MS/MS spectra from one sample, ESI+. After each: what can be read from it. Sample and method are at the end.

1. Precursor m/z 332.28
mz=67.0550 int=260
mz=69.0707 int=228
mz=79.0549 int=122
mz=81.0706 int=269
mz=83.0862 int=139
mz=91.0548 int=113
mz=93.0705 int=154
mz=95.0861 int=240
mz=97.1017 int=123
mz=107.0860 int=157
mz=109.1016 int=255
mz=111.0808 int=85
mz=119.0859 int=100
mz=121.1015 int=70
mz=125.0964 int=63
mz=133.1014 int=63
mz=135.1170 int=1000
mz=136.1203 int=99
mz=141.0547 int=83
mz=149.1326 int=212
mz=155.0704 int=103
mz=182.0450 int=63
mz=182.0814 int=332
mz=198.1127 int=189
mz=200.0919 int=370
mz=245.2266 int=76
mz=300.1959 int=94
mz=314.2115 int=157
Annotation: Small ions: 121.1015 C9H13+, 119.0859 C9H11+, 111.0808 C7H11O+, 109.1016 C8H13+, 107.0860 C8H11+, 97.1017 C7H13+, 95.0861 C7H11+, 93.0705 C7H9+, 91.0548 C7H7+, 83.0862 C6H11+, 81.0706 C6H9+, 79.0549 C6H7+, 69.0707 C5H9+, 67.0550 C5H7+. Elutes at 43.2 min.

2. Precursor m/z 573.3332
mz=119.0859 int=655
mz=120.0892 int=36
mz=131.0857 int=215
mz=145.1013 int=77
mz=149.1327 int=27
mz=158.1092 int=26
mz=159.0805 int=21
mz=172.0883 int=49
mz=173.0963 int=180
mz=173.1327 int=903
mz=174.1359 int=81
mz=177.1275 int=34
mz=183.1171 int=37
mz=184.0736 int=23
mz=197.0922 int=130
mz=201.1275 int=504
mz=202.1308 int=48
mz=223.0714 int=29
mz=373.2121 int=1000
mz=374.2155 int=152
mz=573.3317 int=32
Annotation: Small ions: 145.1013 C11H13+, 131.0857 C10H11+, 119.0859 C9H11+. Elutes at 43.2 min.

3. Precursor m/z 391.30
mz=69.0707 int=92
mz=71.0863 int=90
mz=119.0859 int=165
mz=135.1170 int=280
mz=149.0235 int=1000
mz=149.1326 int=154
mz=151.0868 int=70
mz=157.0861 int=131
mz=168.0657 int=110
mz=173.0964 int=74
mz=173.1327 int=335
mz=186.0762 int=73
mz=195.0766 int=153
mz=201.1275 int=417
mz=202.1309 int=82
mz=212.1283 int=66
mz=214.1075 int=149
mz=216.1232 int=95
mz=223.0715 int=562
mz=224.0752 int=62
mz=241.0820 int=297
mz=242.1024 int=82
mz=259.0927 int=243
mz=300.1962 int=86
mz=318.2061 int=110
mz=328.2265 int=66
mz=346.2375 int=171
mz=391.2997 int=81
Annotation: Small ions: 149.1326 C11H17+, 119.0859 C9H11+, 71.0863 C5H11+, 69.0707 C5H9+. Elutes at 43.2 min.

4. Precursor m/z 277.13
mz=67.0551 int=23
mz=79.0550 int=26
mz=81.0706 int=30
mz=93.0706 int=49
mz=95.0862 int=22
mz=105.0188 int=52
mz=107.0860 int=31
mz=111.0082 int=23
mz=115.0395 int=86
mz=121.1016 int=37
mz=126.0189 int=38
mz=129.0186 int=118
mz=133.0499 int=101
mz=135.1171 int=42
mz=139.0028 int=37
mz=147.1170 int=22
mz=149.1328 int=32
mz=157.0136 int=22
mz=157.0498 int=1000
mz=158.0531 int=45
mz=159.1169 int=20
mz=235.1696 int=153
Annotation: Small ions: 115.0395 C5H7O3+, 105.0188 C3H5O4+. Elutes at 43.3 min.

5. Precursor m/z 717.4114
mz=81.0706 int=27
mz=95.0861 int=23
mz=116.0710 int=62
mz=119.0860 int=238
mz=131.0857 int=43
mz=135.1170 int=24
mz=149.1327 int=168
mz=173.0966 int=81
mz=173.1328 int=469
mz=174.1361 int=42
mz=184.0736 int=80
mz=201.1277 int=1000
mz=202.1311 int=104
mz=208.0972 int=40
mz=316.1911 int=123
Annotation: Small ions: 149.1327 C11H17+, 119.0860 C9H11+, 116.0710 C5H10NO2+. Elutes at 43.3 min.

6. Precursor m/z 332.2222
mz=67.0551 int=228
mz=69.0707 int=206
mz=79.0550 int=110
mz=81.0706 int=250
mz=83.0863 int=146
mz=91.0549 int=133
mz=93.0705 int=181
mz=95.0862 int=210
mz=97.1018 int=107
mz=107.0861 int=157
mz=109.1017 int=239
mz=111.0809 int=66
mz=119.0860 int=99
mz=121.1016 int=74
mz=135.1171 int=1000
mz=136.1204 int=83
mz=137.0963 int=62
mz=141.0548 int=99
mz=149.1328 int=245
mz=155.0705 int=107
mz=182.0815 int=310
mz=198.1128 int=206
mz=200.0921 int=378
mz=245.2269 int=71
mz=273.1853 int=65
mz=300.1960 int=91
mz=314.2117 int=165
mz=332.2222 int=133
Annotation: Small ions: 149.1328 C11H17+, 121.1016 C9H13+, 119.0860 C9H11+, 111.0809 C7H11O+, 109.1017 C8H13+, 107.0861 C8H11+, 97.1018 C7H13+, 95.0862 C7H11+, 93.0705 C7H9+, 91.0549 C7H7+, 83.0863 C6H11+, 81.0706 C6H9+, 79.0550 C6H7+, 69.0707 C5H9+, 67.0551 C5H7+. Elutes at 43.2 min.

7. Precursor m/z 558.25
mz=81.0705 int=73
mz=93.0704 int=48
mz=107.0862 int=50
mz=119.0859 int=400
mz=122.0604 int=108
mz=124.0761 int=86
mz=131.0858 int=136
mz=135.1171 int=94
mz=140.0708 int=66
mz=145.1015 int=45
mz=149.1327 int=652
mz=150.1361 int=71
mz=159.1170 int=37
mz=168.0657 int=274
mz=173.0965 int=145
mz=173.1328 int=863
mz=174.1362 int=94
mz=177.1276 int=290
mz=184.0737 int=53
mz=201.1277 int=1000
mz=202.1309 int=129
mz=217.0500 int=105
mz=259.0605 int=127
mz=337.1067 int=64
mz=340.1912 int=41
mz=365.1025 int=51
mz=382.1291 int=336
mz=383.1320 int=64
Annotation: Small ions: 149.1327 C11H17+, 131.0858 C10H11+, 124.0761 C7H10NO+, 122.0604 C7H8NO+, 119.0859 C9H11+, 107.0862 C8H11+, 81.0705 C6H9+. Elutes at 43.1 min.

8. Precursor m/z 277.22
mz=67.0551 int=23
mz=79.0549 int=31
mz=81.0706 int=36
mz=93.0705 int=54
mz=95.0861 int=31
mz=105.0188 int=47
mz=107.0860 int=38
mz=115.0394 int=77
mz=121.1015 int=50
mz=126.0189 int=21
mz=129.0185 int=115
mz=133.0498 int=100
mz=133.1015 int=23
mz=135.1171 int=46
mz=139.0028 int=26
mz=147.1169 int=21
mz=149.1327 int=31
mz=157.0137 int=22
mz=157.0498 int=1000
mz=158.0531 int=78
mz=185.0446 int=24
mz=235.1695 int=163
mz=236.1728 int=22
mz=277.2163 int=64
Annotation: No annotation. Elutes at 43.2 min.

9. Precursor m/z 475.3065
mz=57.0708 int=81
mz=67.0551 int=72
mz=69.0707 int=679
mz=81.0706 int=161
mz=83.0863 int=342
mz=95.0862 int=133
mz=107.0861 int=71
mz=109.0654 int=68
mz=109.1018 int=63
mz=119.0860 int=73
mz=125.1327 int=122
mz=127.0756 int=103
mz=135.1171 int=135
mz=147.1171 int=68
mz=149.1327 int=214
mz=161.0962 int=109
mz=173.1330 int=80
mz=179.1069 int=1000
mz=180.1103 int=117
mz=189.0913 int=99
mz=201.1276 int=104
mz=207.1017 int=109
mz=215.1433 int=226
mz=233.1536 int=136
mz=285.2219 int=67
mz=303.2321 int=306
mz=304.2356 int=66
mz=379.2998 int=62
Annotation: Small ions: 149.1327 C11H17+, 147.1171 C11H15+, 125.1327 C9H17+, 119.0860 C9H11+, 109.1018 C8H13+, 109.0654 C7H9O+, 107.0861 C8H11+, 95.0862 C7H11+, 83.0863 C6H11+, 81.0706 C6H9+, 69.0707 C5H9+, 67.0551 C5H7+, 57.0708 C4H9+. Elutes at 43.0 min.

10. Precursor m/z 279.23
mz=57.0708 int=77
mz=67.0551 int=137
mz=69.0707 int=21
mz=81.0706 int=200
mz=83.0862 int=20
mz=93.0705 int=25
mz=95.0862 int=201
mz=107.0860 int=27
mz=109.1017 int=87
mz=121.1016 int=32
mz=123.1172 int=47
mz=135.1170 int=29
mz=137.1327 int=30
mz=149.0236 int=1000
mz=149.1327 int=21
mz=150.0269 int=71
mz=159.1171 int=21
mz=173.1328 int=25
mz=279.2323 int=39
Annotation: Small ions: 67.0551 C5H7+, 57.0708 C4H9+. Elutes at 43.1 min.

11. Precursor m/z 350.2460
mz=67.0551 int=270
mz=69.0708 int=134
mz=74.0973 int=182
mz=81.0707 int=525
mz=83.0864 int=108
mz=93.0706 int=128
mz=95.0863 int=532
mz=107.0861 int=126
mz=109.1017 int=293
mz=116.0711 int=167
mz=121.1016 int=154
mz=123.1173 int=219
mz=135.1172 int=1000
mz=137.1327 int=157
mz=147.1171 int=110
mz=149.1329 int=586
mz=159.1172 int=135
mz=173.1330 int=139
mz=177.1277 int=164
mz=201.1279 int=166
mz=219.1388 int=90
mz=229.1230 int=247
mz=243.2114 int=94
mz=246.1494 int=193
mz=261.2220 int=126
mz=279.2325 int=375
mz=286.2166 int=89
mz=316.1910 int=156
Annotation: Small ions: 159.1172 C12H15+, 149.1329 C11H17+, 147.1171 C11H15+, 137.1327 C10H17+, 123.1173 C9H15+, 121.1016 C9H13+, 116.0711 C5H10NO2+, 109.1017 C8H13+, 107.0861 C8H11+, 95.0863 C7H11+, 93.0706 C7H9+, 83.0864 C6H11+, 81.0707 C6H9+, 74.0973 C4H12N+, 69.0708 C5H9+, 67.0551 C5H7+. Elutes at 43.0 min.

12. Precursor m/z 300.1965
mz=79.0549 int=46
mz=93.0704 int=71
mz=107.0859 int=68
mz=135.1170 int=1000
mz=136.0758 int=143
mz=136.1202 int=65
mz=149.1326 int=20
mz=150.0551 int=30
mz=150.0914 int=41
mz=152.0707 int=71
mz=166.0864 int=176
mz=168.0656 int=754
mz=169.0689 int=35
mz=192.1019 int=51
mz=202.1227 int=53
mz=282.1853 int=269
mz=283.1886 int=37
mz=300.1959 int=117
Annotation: Small ions: 107.0859 C8H11+, 93.0704 C7H9+. Elutes at 43.2 min.

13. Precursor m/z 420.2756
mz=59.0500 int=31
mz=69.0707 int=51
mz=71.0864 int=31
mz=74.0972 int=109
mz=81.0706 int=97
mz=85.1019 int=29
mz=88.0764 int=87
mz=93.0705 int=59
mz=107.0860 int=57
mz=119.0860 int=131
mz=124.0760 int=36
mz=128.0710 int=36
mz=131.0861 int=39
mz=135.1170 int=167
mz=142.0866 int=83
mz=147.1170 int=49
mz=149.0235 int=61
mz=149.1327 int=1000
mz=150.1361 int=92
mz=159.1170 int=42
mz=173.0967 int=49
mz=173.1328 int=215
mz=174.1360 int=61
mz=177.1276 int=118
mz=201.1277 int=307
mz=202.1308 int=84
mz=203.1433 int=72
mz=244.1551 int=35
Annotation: Small ions: 149.1327 C11H17+, 119.0860 C9H11+, 107.0860 C8H11+, 93.0705 C7H9+, 88.0764 C4H10NO+, 81.0706 C6H9+, 74.0972 C4H12N+, 69.0707 C5H9+. Elutes at 43.1 min.

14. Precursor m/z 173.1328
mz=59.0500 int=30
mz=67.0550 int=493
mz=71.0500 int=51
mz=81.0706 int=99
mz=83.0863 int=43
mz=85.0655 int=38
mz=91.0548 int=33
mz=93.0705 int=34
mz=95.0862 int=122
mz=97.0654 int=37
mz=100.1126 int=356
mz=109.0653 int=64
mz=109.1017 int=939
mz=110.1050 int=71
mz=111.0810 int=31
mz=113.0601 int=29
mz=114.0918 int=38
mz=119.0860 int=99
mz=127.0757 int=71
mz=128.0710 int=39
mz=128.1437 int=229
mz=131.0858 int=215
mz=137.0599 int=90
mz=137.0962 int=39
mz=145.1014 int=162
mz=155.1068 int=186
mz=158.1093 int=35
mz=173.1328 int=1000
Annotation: Small ions: 145.1014 C11H13+, 131.0858 C10H11+, 119.0860 C9H11+, 95.0862 C7H11+, 81.0706 C6H9+, 67.0550 C5H7+. Elutes at 43.1 min.

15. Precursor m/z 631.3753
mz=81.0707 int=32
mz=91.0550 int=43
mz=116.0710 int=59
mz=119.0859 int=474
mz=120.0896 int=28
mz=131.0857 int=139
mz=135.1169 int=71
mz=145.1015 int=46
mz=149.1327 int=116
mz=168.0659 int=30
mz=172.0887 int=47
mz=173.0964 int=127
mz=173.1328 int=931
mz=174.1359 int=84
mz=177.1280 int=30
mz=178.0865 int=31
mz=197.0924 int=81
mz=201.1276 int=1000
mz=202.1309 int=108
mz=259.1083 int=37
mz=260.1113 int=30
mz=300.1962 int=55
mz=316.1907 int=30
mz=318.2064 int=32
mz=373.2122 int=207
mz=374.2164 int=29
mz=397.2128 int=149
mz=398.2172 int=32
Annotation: Small ions: 149.1327 C11H17+, 131.0857 C10H11+, 119.0859 C9H11+, 116.0710 C5H10NO2+. Elutes at 43.1 min.

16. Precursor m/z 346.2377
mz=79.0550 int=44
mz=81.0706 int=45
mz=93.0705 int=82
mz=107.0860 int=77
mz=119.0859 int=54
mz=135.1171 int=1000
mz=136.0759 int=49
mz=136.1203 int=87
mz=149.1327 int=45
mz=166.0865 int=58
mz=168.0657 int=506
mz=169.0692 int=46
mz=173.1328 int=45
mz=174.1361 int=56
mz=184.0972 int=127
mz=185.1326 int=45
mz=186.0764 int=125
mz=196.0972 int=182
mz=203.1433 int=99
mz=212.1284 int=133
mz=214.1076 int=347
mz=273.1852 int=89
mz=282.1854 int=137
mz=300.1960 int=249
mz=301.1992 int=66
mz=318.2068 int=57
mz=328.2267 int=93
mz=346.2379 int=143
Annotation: Small ions: 119.0859 C9H11+, 107.0860 C8H11+, 93.0705 C7H9+. Elutes at 43.3 min.

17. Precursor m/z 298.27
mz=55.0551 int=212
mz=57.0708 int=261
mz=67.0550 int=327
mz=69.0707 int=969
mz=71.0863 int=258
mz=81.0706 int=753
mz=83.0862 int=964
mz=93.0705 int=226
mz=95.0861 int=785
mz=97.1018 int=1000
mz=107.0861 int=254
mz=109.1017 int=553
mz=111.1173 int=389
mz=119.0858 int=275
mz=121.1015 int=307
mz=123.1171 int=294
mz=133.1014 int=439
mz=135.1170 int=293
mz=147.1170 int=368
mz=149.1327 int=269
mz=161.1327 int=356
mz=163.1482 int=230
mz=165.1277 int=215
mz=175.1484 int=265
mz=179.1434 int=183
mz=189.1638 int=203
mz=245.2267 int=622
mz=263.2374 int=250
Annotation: Small ions: 97.1018 C7H13+, 95.0861 C7H11+, 93.0705 C7H9+, 83.0862 C6H11+, 81.0706 C6H9+, 71.0863 C5H11+, 69.0707 C5H9+, 67.0550 C5H7+, 57.0708 C4H9+, 55.0551 C4H7+. Elutes at 43.0 min.

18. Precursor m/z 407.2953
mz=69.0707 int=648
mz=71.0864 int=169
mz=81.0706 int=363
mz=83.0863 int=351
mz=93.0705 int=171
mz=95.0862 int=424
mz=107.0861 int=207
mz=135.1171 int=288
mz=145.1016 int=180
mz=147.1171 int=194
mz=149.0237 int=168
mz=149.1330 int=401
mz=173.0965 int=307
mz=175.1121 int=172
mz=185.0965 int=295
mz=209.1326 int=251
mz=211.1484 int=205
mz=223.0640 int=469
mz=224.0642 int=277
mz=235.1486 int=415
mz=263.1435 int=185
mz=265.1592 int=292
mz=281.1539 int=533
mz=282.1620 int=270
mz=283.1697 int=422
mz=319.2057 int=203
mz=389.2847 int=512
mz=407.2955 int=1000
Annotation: Small ions: 149.1330 C11H17+, 147.1171 C11H15+, 145.1016 C11H13+, 107.0861 C8H11+, 95.0862 C7H11+, 93.0705 C7H9+, 83.0863 C6H11+, 81.0706 C6H9+, 71.0864 C5H11+, 69.0707 C5H9+. Elutes at 43.2 min.

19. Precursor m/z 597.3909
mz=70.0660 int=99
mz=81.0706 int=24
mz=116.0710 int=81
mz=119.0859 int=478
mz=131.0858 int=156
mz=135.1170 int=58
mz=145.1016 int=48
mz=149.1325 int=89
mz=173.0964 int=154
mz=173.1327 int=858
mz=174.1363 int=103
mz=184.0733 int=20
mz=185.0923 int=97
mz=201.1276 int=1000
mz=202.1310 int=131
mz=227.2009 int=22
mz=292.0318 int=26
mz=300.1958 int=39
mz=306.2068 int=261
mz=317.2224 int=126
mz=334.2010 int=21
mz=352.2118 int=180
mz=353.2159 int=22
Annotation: Small ions: 149.1325 C11H17+, 131.0858 C10H11+, 119.0859 C9H11+, 116.0710 C5H10NO2+, 70.0660 C4H8N+. Elutes at 43.3 min.

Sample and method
Source: Aspergillus aculeatus
Instrument: Q Exactive
Dataset: FAC-MS A terreus
Accession: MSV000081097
